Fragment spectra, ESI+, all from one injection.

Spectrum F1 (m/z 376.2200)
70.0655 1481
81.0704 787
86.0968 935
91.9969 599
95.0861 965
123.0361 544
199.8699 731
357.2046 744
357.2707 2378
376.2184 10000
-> Small ions: 95.0861 C7H11+, 86.0968 C5H12N+, 81.0704 C6H9+, 70.0655 C4H8N+. Eluted at 4.5 min.

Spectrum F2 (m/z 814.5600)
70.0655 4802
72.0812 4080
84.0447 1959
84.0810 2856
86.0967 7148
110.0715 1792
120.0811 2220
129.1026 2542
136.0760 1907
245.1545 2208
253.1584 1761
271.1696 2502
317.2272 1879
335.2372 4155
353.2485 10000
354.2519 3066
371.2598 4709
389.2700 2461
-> Small ions: 136.0760 C8H10NO+, 120.0811 C8H10N+, 110.0715 C5H8N3+, 86.0967 C5H12N+, 84.0810 C5H10N+, 84.0447 C4H6NO+, 72.0812 C4H10N+, 70.0655 C4H8N+. Eluted at 4.6 min.

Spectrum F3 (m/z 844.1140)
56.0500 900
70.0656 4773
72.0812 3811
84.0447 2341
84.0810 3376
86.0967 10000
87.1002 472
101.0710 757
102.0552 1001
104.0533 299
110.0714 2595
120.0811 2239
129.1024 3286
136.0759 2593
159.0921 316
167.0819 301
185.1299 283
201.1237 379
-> Small ions: 136.0759 C8H10NO+, 120.0811 C8H10N+, 110.0714 C5H8N3+, 102.0552 C4H8NO2+, 101.0710 C4H9N2O+, 86.0967 C5H12N+, 84.0810 C5H10N+, 84.0447 C4H6NO+, 72.0812 C4H10N+, 70.0656 C4H8N+, 56.0500 C3H6N+. Eluted at 4.6 min.

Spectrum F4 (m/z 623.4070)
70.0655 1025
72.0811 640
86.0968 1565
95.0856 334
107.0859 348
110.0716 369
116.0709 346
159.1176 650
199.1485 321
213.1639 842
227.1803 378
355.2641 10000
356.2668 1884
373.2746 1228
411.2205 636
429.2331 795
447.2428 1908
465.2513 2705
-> Small ions: 159.1176 C12H15+, 86.0968 C5H12N+, 72.0811 C4H10N+, 70.0655 C4H8N+. Eluted at 4.9 min.

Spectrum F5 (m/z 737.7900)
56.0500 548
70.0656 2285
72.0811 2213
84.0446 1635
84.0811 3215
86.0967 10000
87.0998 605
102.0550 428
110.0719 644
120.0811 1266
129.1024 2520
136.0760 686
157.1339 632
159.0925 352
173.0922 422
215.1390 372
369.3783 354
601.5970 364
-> Small ions: 157.1339 C8H17N2O+, 136.0760 C8H10NO+, 120.0811 C8H10N+, 86.0967 C5H12N+, 84.0811 C5H10N+, 84.0446 C4H6NO+, 72.0811 C4H10N+, 70.0656 C4H8N+, 56.0500 C3H6N+. Eluted at 5.2 min.

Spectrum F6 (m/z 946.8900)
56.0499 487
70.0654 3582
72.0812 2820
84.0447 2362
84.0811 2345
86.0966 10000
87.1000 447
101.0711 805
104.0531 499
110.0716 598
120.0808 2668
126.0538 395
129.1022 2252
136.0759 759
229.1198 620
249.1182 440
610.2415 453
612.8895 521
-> Small ions: 136.0759 C8H10NO+, 120.0808 C8H10N+, 110.0716 C5H8N3+, 101.0711 C4H9N2O+, 86.0966 C5H12N+, 84.0811 C5H10N+, 84.0447 C4H6NO+, 72.0812 C4H10N+, 70.0654 C4H8N+. Eluted at 5.3 min.

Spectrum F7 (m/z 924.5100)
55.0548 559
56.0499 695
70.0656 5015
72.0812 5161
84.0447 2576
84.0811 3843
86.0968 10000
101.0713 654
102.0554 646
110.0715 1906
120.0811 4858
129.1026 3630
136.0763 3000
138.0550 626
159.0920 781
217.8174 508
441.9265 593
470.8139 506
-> Small ions: 159.0920 C10H11N2+, 138.0550 C7H8NO2+, 136.0763 C8H10NO+, 120.0811 C8H10N+, 110.0715 C5H8N3+, 102.0554 C4H8NO2+, 101.0713 C4H9N2O+, 86.0968 C5H12N+, 84.0811 C5H10N+, 84.0447 C4H6NO+, 72.0812 C4H10N+, 70.0656 C4H8N+, 56.0499 C3H6N+, 55.0548 C4H7+. Eluted at 5.4 min.

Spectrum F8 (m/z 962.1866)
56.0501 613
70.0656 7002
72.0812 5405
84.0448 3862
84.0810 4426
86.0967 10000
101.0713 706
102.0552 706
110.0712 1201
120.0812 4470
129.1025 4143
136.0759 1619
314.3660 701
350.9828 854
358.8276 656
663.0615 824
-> Small ions: 136.0759 C8H10NO+, 120.0812 C8H10N+, 110.0712 C5H8N3+, 102.0552 C4H8NO2+, 101.0713 C4H9N2O+, 86.0967 C5H12N+, 84.0810 C5H10N+, 84.0448 C4H6NO+, 72.0812 C4H10N+, 70.0656 C4H8N+, 56.0501 C3H6N+. Eluted at 5.4 min.

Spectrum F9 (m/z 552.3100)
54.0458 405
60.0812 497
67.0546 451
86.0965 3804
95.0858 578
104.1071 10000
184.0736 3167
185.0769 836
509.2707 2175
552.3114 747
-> Small ions: 104.1071 C5H14NO+, 95.0858 C7H11+, 86.0965 C5H12N+. Candidate ion formulas, none certain: C28H46N3O6S+, score 0.26. Eluted at 6.4 min.

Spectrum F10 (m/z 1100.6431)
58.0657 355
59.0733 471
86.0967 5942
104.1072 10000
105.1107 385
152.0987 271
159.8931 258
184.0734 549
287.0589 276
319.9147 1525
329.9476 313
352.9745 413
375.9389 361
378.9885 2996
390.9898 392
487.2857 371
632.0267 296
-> Small ions: 104.1072 C5H14NO+, 86.0967 C5H12N+. Eluted at 6.8 min.

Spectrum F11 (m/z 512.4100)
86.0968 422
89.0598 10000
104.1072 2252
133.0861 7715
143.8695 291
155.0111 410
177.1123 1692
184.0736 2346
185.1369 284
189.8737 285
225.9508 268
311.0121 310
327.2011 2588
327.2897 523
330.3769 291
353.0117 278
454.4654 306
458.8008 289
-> Small ions: 133.0861 C6H13O3+, 104.1072 C5H14NO+, 89.0598 C4H9O2+. Eluted at 6.9 min.

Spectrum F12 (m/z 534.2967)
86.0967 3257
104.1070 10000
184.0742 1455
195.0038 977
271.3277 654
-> Likely the lipid LPC 16:0 (C24H50NO7P, [M+K]+). A better scan would help confirm this. Confidence 0.75. Eluted at 7.1 min.
Peak formulas, by exact mass: 104.1070: C5H14NO+ | 86.0967: C5H12N+

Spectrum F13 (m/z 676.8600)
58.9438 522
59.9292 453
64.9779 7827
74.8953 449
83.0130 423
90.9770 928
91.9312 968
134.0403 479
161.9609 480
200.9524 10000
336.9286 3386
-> Reads as inorganic or metal-containing ion. Confidence 0.80. Eluted at 11.8 min.

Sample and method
Source: Mus musculus
Instrument: Q Exactive
Preparation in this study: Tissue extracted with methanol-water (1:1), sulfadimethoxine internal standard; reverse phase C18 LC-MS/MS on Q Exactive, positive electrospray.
Extract: methanol-water (1:1)
Method: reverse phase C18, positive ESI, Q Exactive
Project: ABX 3D Mouse Plates 1-16
MassIVE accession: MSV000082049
